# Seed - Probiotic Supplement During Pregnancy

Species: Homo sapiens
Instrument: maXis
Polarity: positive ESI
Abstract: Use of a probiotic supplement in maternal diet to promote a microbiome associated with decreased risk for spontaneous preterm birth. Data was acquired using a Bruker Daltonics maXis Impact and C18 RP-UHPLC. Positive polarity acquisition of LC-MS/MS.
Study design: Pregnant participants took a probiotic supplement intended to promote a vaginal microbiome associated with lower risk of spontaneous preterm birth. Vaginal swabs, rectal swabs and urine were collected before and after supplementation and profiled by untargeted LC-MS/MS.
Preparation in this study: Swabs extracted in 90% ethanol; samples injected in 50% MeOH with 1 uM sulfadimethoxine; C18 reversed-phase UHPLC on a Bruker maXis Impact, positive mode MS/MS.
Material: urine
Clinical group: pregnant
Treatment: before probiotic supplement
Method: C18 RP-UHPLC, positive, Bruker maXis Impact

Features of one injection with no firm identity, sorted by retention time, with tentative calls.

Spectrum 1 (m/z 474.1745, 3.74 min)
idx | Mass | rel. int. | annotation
1 | 153.020 | 159 | 
2 | 177.055 | 163 | C10H9O3+
3 | 267.120 | 323 | C12H20NaO5+
4 | 295.089 | 973 | 
5 | 296.091 | 199 | 
6 | 297.166 | 837 | 
7 | 298.142 | 999 | C16H21NNaO3+
8 | 299.091 | 309 | C17H15O5+
9 | 299.146 | 208 | 
10 | 303.087 | 323 | C19H13NO3+•
Annotation?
Tentative composition C22H29NNaO9+. Another ion of the same compound would help confirm this. Estimated probability 0.84.

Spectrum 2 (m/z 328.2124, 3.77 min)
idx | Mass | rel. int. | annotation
1 | 79.054 | 48 | C6H7+
2 | 83.047 | 57 | 
3 | 85.027 | 153 | C4H5O2+
4 | 105.069 | 49 | C8H9+
5 | 107.085 | 93 | C8H11+
6 | 125.096 | 999 | C8H13O+
7 | 126.100 | 76 | 
8 | 144.102 | 85 | C7H14NO2+
9 | 145.102 | 43 | 
10 | 328.211 | 170 | C17H30NO5+ precursor
Identity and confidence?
Tentative composition C17H30NO5+. Estimated probability 0.66.

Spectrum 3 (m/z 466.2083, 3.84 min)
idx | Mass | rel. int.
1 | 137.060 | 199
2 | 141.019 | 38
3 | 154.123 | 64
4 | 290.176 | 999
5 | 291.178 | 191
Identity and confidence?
Precursor loses C6H8O6 to 290.176. Low-mass fragments fit 137.060 C8H9O2+.

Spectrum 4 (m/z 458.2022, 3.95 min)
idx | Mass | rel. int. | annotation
1 | 151.076 | 999 | C9H11O2+
2 | 152.077 | 83 | 
3 | 165.091 | 88 | C10H13O2+
4 | 167.072 | 75 | 
5 | 247.133 | 210 | C15H19O3+
6 | 247.170 | 70 | C16H23O2+
7 | 279.157 | 751 | 
8 | 279.192 | 183 | 
9 | 280.160 | 211 | 
10 | 281.171 | 77 | 
Annotation?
C21H32NO10+; most likely C21H28O10 as [M+NH4]+. No structure assigned. A better scan would help confirm this. Estimated probability 0.88.
Possible structures for C21H28O10 [M+NH4]+ (probability): gamma-CEHC glucuronide, Cc1c(OC2OC(C(=O)O)C(O)C(O)C2O)cc2c(c1C)OC(C)(CCC(=O)O)CC2 0.16; other 0.84

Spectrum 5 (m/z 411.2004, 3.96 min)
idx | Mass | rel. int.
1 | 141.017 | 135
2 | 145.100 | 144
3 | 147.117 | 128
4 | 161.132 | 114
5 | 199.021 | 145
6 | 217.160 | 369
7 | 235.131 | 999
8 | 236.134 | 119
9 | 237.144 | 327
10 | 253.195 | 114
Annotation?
Tentative composition C21H31O8+. A better scan would help confirm this.

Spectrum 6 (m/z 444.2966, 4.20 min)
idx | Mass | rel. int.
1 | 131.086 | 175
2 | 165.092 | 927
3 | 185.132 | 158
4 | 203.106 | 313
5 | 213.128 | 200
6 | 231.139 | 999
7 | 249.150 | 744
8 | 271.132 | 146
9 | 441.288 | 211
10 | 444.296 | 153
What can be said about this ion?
Low-mass fragments fit 131.086 C10H11+.

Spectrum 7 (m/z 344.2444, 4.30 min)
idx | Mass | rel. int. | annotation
1 | 67.054 | 78 | C5H7+
2 | 81.069 | 521 | C6H9+
3 | 85.027 | 64 | 
4 | 123.117 | 999 | C9H15+
5 | 124.120 | 91 | 
6 | 141.127 | 549 | C9H17O+
7 | 142.130 | 81 | 
8 | 144.103 | 196 | C7H14NO2+
9 | 147.117 | 60 | C11H15+
10 | 344.243 | 760 | C18H34NO5+ precursor
Best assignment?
C18H34NO5+; most likely C18H33NO5 as [M+H]+. No structure assigned. Estimated probability 0.85.

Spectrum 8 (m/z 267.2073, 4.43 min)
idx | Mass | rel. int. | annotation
1 | 84.081 | 340 | C5H10N+
2 | 134.097 | 177 | C9H12N+
3 | 138.127 | 381 | C9H16N+
4 | 148.111 | 96 | 
5 | 152.144 | 82 | C10H18N+
6 | 204.175 | 999 | C14H22N+
7 | 205.179 | 114 | 
8 | 222.185 | 387 | C14H24NO+
9 | 223.188 | 80 | 
10 | 267.207 | 264 | C15H27N2O2+ precursor
What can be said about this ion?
Tentatively 2-amino-6-(2-pentylpyrrol-1-yl)hexanoic acid, CCCCCc1cccn1CCCCC(N)C(=O)O (C15H26N2O2, [M+H]+). Estimated probability 0.60.
Possible structures for C15H26N2O2 [M+H]+ (probability): 2-amino-6-(2-pentylpyrrol-1-yl)hexanoic acid, CCCCCc1cccn1CCCCC(N)C(=O)O 0.60; CCCC=CCC=CC=NCCCCC(N)C(=O)O (in silico) 0.03; other 0.37

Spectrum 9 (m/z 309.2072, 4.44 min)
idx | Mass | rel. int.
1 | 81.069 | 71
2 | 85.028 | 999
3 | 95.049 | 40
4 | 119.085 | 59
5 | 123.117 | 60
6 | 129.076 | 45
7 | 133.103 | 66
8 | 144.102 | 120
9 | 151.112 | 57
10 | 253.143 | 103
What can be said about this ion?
Precursor loses C4H8 to 253.143. Low-mass fragments fit 151.112 C10H15O+, 144.102 C7H14NO2+, 123.117 C9H15+, 119.085 C9H11+, 85.028 C4H5O2+.

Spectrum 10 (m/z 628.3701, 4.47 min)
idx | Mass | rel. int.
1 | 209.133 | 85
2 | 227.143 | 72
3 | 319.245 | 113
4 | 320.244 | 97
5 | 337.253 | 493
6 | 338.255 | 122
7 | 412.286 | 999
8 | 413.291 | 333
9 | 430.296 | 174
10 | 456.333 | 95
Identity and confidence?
C32H54NO11+; most likely C32H53NO11 as [M+H]+. No structure assigned.

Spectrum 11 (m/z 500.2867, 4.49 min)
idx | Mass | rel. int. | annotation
1 | 141.018 | 399 | C6H5O4+
2 | 201.164 | 275 | C15H21+
3 | 215.180 | 421 | C16H23+
4 | 253.195 | 708 | C19H25+
5 | 271.205 | 999 | C19H27O+
6 | 272.209 | 267 | 
7 | 289.216 | 422 | C19H29O2+
8 | 323.219 | 249 | 
9 | 328.252 | 224 | 
10 | 329.208 | 334 | 
What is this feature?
C25H42NO9+; most likely C25H38O9 as [M+NH4]+. No structure assigned. Estimated probability 0.87.
Possible structures for C25H38O9 [M+NH4]+ (probability): 11-beta-hydroxyandrosterone-3-glucuronide, CC12CC(O)C3C(CCC4CC(OC5OC(C(=O)O)C(O)C(O)C5O)CCC43C)C1CCC2=O 0.23; other 0.77

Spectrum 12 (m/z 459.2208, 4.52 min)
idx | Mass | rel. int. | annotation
1 | 131.086 | 48 | C10H11+
2 | 185.131 | 49 | C14H17+
3 | 199.023 | 65 | C8H7O6+
4 | 207.101 | 85 | C12H15O3+
5 | 233.158 | 52 | 
6 | 269.189 | 96 | C19H25O+
7 | 283.121 | 70 | 
8 | 283.188 | 999 | C14H28NaO4+
9 | 284.195 | 175 | 
10 | 459.216 | 114 | C20H36NaO10+ precursor
What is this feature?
Tentative composition C20H36NaO10+. Estimated probability 0.73.

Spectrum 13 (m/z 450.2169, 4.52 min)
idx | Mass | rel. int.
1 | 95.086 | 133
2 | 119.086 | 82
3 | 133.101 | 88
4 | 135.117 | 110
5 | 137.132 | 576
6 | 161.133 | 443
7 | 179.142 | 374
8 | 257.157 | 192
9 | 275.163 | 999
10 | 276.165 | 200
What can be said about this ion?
Low-mass fragments fit 137.132 C10H17+, 135.117 C10H15+, 133.101 C10H13+, 119.086 C9H11+.

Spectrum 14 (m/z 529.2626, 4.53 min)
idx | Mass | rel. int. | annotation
1 | 255.211 | 103 | C19H27+
2 | 271.205 | 57 | C19H27O+
3 | 281.228 | 169 | 
4 | 299.201 | 61 | 
5 | 299.239 | 176 | 
6 | 335.223 | 68 | 
7 | 353.232 | 999 | C20H33O5+
8 | 354.234 | 220 | 
9 | 357.241 | 71 | 
10 | 529.262 | 92 | C24H42NaO11+ precursor
Identity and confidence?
Tentative composition C24H42NaO11+. Another ion of the same compound would help confirm this. Estimated probability 0.81.

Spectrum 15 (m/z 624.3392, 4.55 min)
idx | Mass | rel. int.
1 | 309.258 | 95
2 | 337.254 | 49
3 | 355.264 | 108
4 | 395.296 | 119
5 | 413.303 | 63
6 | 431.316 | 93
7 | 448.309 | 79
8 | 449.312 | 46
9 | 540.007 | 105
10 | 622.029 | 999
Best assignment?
Tentative composition C32H50NO11+. The call may need more than this one scan. Much of the strong signal is not assigned to this ion.

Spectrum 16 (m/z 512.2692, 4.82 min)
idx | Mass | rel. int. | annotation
1 | 133.102 | 695 | 
2 | 145.101 | 681 | C11H13+
3 | 147.118 | 491 | C11H15+
4 | 159.117 | 742 | C12H15+
5 | 213.163 | 590 | C16H21+
6 | 255.210 | 589 | C19H27+
7 | 283.243 | 632 | 
8 | 321.259 | 843 | C24H33+
9 | 335.221 | 593 | C20H31O4+
10 | 339.269 | 999 | C24H35O+
What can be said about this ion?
Tentative composition C26H42NO7S+. Likely class: Steroids and steroid derivatives. Estimated probability 0.67.

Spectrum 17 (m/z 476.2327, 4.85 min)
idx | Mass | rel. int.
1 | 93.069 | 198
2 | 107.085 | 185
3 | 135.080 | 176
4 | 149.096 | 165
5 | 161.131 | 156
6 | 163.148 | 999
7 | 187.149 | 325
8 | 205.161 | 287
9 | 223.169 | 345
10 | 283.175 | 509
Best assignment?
Low-mass fragments fit 163.148 C12H19+, 149.096 C10H13O+, 135.080 C9H11O+, 107.085 C8H11+, 93.069 C7H9+.

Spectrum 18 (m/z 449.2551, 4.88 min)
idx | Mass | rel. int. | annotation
1 | 135.117 | 138 | C10H15+
2 | 145.101 | 148 | C11H13+
3 | 147.117 | 260 | C11H15+
4 | 159.117 | 235 | C12H15+
5 | 161.133 | 275 | C12H17+
6 | 173.132 | 206 | C13H17+
7 | 199.147 | 124 | C15H19+
8 | 215.181 | 141 | 
9 | 255.211 | 999 | C19H27+
10 | 256.216 | 254 | 
Which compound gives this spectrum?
Tentatively Androsterone glucuronide, CC12CCC3C(CCC4CC(OC5OC(C(=O)O)C(O)C(O)C5O)CCC43C)C1CCC2=O or a related isomer (C25H38O8, [M+H-H2O]+). Likely class: Steroids and steroid derivatives. Estimated probability 0.56.
Possible structures for C25H38O8 [M+H-H2O]+ (probability): Androsterone glucuronide, CC12CCC3C(CCC4CC(OC5OC(C(=O)O)C(O)C(O)C5O)CCC43C)C1CCC2=O 0.56; CC12CCC3C(CCC4CC(OC(=O)C(O)C(O)C(O)C(O)C=O)CCC43C)C1CCC2=O 0.05; 5alpha-dihydrotestosterone 17-O-(beta-glucuronate), CC12CCC(=O)CC1CCC1C2CCC2(C)C(OC3OC(C(=O)O)C(O)C(O)C3O)CCC12 0.05; other 0.34

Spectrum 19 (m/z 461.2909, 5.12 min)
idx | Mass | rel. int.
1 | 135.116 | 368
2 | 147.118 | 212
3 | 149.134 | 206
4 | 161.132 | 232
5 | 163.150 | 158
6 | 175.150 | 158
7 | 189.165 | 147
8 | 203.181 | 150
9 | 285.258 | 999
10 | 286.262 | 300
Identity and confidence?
Precursor loses C6H8O6 to 285.258. Low-mass fragments fit 161.132 C12H17+, 135.116 C10H15+.

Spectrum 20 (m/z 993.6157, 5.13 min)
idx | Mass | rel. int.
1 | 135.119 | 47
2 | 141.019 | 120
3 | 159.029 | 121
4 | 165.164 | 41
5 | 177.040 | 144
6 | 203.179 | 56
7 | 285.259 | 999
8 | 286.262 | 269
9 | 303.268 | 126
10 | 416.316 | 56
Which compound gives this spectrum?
Tentative composition C54H89O16+. Another ion of the same compound would help confirm this.

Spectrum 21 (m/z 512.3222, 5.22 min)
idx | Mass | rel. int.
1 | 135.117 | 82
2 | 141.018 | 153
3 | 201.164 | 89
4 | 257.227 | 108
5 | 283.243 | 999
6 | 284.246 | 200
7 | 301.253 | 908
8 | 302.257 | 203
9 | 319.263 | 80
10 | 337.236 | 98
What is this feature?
C27H46NO8+; most likely C27H42O8 as [M+NH4]+. No structure assigned.

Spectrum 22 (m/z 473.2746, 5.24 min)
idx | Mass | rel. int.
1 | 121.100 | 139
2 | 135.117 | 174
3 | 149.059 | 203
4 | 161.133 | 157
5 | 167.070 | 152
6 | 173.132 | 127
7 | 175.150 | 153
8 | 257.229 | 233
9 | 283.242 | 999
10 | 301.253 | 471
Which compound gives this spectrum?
Low-mass fragments fit 173.132 C13H17+, 161.133 C12H17+, 135.117 C10H15+, 121.100 C9H13+.

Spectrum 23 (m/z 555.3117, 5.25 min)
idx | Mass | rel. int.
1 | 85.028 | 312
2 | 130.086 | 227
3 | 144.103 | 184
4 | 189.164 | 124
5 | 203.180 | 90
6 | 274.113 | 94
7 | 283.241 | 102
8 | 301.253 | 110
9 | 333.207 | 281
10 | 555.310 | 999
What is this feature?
Low-mass fragments fit 130.086 C6H12NO2+, 85.028 C4H5O2+.

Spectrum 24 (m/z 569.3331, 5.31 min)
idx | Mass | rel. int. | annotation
1 | 163.149 | 56 | C12H19+
2 | 215.179 | 102 | C16H23+
3 | 221.156 | 82 | 
4 | 229.198 | 55 | 
5 | 247.169 | 73 | C16H23O2+
6 | 321.260 | 58 | 
7 | 339.267 | 78 | C24H35O+
8 | 340.276 | 64 | 
9 | 357.280 | 999 | C24H37O2+
10 | 358.282 | 315 | 
Which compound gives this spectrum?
[M+H]+ of C30H48O10; probably CC(CCC(=O)O)C1CCC2C3C(O)CC4CC(OC5OC(C(=O)O)C(O)C(O)C5O)CCC4(C)C3CCC12C or a near isomer. Estimated probability 0.84.

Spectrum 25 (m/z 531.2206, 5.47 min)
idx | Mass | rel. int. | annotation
1 | 206.125 | 39 | 
2 | 309.185 | 408 | C21H25O2+
3 | 310.185 | 78 | 
4 | 355.188 | 999 | C20H28NaO4+
5 | 356.190 | 333 | 
6 | 357.198 | 33 | 
7 | 373.205 | 38 | 
8 | 485.218 | 117 | 
9 | 531.221 | 990 | C26H36NaO10+ precursor
Which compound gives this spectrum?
C26H36NaO10+; most likely C26H36O10 as [M+Na]+. No structure assigned. Estimated probability 0.90.

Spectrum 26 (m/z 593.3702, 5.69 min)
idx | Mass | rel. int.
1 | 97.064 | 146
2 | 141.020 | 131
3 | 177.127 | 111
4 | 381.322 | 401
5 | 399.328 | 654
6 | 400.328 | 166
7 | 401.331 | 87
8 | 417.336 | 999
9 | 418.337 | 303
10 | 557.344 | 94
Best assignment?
Tentative composition C33H53O9+. Another ion of the same compound would help confirm this.
